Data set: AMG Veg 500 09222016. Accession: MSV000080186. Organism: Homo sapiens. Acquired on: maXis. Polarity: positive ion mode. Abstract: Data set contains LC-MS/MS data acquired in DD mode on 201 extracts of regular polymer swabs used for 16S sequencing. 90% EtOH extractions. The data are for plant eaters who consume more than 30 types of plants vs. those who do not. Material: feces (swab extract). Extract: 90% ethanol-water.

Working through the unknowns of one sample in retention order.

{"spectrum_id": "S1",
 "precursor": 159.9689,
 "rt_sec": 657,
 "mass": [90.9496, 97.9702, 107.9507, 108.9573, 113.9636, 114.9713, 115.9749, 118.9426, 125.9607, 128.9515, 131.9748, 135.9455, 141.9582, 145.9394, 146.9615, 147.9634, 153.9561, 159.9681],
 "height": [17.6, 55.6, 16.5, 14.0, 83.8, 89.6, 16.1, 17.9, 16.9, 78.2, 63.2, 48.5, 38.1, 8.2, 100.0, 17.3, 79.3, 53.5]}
Likely inorganic or metal-containing ion. Estimated probability 0.80.

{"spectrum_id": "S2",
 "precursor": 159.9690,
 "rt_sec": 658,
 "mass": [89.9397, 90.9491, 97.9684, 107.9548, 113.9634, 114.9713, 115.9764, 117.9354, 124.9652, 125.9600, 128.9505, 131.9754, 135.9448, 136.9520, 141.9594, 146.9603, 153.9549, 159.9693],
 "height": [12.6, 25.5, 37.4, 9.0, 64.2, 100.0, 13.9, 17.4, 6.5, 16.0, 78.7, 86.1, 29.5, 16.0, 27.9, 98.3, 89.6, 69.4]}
Likely inorganic or metal-containing ion. Estimated probability 0.80.

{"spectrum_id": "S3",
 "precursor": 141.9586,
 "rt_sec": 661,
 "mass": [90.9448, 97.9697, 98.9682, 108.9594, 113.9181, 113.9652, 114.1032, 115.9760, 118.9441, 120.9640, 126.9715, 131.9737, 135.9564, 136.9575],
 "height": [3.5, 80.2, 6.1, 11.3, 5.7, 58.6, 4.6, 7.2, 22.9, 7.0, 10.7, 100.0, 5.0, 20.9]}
Likely inorganic or metal-containing ion. Estimated probability 0.80.

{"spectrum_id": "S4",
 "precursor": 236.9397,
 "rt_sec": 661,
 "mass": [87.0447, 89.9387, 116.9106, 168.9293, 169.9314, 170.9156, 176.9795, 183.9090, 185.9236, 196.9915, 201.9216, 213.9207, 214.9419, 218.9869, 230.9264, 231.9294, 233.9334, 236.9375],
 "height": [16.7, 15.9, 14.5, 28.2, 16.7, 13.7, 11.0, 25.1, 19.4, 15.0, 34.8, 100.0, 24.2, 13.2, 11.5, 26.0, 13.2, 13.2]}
Likely inorganic or metal-containing ion. Estimated probability 0.65.

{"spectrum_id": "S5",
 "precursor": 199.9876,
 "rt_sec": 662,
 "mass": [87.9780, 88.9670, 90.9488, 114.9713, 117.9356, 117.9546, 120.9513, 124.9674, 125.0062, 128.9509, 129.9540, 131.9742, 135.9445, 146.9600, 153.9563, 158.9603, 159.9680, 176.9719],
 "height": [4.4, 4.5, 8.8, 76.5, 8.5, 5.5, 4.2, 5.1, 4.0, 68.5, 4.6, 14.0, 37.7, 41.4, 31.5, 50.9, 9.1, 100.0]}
Likely inorganic or metal-containing ion. Estimated probability 0.80.

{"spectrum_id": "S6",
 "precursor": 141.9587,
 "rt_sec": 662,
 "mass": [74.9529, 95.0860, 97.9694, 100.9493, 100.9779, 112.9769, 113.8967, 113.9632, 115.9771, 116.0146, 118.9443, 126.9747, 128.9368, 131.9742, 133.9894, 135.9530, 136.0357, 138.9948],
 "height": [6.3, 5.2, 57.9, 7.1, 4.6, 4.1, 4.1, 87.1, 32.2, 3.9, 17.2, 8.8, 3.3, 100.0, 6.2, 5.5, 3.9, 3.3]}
Likely inorganic or metal-containing ion. Estimated probability 0.80.

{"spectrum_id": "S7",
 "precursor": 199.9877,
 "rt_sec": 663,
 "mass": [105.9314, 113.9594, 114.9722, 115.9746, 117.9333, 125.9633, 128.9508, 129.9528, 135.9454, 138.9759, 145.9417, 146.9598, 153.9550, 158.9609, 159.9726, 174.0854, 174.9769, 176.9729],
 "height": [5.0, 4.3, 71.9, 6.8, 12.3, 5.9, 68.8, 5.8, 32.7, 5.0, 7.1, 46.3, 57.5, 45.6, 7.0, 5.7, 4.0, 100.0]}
Likely inorganic or metal-containing ion. Estimated probability 0.80.

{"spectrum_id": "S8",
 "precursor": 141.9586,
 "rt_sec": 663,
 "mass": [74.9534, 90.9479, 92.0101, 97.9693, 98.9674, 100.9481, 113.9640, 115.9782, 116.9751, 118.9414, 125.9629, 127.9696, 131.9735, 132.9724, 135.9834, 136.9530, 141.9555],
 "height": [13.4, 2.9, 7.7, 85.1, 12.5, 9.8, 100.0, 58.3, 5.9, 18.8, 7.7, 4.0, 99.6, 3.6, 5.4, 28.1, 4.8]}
Likely inorganic or metal-containing ion. Estimated probability 0.80.

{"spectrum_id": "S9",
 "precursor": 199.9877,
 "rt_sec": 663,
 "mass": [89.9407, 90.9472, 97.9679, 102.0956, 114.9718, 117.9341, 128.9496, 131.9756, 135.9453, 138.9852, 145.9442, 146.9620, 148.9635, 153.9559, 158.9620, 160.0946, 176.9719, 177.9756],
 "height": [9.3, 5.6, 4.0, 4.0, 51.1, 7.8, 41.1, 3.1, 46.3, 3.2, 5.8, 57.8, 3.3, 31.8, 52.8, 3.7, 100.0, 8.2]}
Likely inorganic or metal-containing ion. Estimated probability 0.80.

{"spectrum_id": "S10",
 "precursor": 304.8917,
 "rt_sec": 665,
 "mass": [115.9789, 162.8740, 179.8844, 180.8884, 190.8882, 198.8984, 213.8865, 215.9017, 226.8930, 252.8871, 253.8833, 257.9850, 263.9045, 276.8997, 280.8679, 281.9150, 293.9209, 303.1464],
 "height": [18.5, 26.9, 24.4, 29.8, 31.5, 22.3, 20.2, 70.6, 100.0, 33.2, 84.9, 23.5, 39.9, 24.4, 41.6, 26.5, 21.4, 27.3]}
Likely inorganic or metal-containing ion. Estimated probability 0.65.

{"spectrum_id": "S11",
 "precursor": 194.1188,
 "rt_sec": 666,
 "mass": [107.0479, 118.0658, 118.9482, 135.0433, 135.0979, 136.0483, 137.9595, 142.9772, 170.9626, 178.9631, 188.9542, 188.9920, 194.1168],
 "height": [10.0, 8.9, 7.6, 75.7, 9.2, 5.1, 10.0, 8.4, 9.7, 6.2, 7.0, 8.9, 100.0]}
Ion formula C11H16NO2+; adduct and structure open. A better scan would help confirm this. Estimated probability 0.95.
Structure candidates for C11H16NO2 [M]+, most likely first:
  (4-carboxyphenyl)methyl-trimethylazanium, C[N+](C)(C)Cc1ccc(C(=O)O)cc1: 0.12
  C[N+](C)(C)CC(=O)c1ccc(O)cc1 (in silico): 0.06
  other: 0.82
Fragment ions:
  194.1168 C11H16NO2+ precursor
  135.0433 C8H7O2+ (loss of C3H9N)
  118.0658 C8H8N+ (loss of C3H8O2)

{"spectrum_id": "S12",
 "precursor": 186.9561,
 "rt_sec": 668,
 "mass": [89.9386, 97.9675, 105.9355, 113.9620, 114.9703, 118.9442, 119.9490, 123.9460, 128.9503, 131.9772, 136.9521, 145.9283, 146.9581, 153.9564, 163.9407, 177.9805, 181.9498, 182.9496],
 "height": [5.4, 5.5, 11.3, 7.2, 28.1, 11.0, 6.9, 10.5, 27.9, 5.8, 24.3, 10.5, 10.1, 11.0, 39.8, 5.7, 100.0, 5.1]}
Likely inorganic or metal-containing ion. Estimated probability 0.80.

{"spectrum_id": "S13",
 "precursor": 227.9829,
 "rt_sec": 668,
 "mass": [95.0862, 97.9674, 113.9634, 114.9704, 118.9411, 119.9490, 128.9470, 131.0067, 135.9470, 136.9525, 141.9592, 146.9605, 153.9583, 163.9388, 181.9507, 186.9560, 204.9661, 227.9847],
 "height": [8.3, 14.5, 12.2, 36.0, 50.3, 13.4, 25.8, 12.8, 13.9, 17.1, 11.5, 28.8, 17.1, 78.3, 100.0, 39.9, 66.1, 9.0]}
Likely inorganic or metal-containing ion. Estimated probability 0.80.

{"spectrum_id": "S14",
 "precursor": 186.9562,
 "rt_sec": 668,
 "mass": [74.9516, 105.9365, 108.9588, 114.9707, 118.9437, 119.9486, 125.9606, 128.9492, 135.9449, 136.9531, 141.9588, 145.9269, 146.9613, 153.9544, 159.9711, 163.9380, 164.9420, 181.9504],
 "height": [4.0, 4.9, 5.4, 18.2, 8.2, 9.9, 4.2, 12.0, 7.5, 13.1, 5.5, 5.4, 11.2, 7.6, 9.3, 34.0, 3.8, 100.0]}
Likely inorganic or metal-containing ion. Estimated probability 0.80.

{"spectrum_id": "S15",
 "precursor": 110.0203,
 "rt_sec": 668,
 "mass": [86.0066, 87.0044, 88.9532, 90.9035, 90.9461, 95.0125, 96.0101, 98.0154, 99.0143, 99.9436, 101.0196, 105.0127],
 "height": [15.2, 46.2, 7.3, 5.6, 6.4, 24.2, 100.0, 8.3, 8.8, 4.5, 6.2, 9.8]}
Likely magnesium adduct ion: MgC2H4N3O+. A better scan would help confirm this. Estimated probability 0.90.
